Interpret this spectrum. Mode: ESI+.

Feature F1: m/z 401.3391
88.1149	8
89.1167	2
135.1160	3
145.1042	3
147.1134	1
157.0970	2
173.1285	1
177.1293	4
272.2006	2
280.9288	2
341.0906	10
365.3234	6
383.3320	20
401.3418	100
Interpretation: Ion C27H45O2+, likely [M+H]+ of C27H44O2; structure open. RT = 226 s

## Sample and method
Source: Rattus norvegicus
Material: plasma
Method: RP LC-QTOF
Project: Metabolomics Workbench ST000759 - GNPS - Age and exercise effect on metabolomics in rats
